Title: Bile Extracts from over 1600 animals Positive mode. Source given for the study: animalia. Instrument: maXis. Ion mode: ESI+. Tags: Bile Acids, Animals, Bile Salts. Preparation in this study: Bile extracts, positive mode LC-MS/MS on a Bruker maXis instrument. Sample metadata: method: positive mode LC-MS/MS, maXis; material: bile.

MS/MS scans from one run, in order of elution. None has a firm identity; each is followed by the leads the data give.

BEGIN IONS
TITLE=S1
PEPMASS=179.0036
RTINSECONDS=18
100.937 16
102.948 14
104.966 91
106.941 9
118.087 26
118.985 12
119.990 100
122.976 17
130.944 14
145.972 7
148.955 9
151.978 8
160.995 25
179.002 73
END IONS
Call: Likely inorganic or metal-containing ion. Confidence 0.80.

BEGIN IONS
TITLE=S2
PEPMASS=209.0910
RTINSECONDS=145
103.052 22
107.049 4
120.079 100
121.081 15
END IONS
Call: Ion C10H13N2O3+, likely [M+H]+ of C10H12N2O3; structure open.

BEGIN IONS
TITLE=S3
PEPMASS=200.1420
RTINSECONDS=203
143.072 7
157.087 10
158.059 4
158.092 3
170.095 85 C12H12N+
171.103 49
172.107 7
175.060 6
200.142 100 C14H18N+ precursor
END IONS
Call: Tentative composition C14H18N+. Confidence 0.53.
Structure candidates for C14H17N [M+H]+, most likely first: 6-butan-2-yl-2-methylquinoline, CCC(C)c1ccc2nc(C)ccc2c1: 0.13 | 2-butan-2-yl-4-methylquinoline, CCC(C)c1cc(C)c2ccccc2n1: 0.07 | other: 0.80

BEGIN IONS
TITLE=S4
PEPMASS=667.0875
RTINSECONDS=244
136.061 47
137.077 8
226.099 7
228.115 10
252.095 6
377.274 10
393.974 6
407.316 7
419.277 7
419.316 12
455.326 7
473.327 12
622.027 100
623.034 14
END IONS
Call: Neutral losses: C2H7N to 622.027.

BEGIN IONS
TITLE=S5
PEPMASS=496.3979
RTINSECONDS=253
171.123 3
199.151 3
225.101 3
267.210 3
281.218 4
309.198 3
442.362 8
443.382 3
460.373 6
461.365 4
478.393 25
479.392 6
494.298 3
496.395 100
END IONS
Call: Tentative composition C29H54NO5+.

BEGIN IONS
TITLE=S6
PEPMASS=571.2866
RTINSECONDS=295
414.199 5
473.258 7 C24H41O7S+
473.294 10
473.334 12
474.321 9
475.325 11
489.344 12
491.195 5
491.331 100 C27H48NaO6+
492.331 31
493.332 8
510.290 5
513.330 6
515.342 7
END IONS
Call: Ion C27H48NaO9S+, likely [M+Na]+ of C27H48O9S; structure open. Class: Steroids and steroid derivatives. Another ion of the same compound would help confirm this. Confidence 0.71.

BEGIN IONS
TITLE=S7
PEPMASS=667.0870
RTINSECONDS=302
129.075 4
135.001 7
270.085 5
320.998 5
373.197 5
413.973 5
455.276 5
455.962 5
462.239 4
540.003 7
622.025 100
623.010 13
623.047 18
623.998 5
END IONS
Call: Unassigned.

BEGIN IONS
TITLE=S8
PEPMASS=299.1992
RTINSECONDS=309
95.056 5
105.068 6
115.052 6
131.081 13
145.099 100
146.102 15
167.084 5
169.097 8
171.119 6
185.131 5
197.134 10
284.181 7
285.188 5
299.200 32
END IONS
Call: Ion formula C20H27O2+; adduct and structure open. A better scan would help confirm this. Much of the strong signal is not assigned to this ion.

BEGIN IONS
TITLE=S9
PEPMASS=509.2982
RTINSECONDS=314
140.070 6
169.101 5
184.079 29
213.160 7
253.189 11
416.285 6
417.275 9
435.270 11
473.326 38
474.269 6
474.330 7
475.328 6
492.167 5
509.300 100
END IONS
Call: Tentative composition C30H46KO4+. Another ion of the same compound would help confirm this.

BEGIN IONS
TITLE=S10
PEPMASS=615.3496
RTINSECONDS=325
147.113 10
148.114 11
159.115 15
161.132 10 C12H17+
199.018 24
217.026 28
295.237 11
381.320 12
382.319 9
421.307 46
422.311 22
439.312 100
440.322 20
615.347 40 C33H52NaO9+ precursor
END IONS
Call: Tentative composition C33H52NaO9+. Confidence 0.59.

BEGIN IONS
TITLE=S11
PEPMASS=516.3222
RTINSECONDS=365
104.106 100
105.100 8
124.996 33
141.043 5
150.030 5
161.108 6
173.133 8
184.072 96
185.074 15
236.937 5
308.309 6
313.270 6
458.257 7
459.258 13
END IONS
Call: Small ions: 173.133 C13H17+, 104.106 C5H14NO+. Commonly read as 104.106 (choline), though other structures fit.

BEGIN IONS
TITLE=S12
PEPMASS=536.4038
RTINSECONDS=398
104.106 67 C5H14NO+
105.096 3
125.000 18 C2H6O4P+
143.009 4
184.033 10
184.074 100 C5H15NO4P+
194.940 5
536.411 27 C28H59NO6P+ precursor
END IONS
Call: A weak lead: LPC O-20:1, C28H58NO6P, [M+H]+. Confidence 0.54.

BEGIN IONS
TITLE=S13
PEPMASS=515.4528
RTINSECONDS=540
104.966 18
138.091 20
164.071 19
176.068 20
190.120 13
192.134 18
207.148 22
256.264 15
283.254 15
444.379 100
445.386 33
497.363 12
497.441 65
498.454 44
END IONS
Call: Neutral losses: H2O to 497.441. Ranked ion formulas (unconfirmed): C33H59N2O2+, score 0.77. Top candidate: [M+H]+ of C33H58N2O2. Assuming C33H59N2O2+: main product ions: 497.441 C33H57N2O+, 444.379 C29H50NO2+, 256.264 C16H34NO+, 207.148 C12H19N2O+, 164.071 C9H10NO2+, 138.091 C8H12NO+.

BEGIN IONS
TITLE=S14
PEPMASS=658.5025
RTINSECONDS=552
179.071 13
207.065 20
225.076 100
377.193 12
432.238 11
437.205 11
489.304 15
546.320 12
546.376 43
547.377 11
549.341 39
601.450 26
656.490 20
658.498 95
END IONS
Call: Tentative composition C39H70NaO6+. The selected precursor is its M+1 isotope peak.

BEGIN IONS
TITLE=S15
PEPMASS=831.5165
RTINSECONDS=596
158.964 21
184.063 12
200.949 25
216.921 14
218.916 15
226.907 9
226.952 100 C6H5KO5P+
227.952 9
270.984 14
284.904 9
352.879 12
362.930 11
420.879 15
575.242 13
END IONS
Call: Tentative composition C44H82KNaO8P+. Another ion of the same compound would help confirm this. Confidence 0.82.
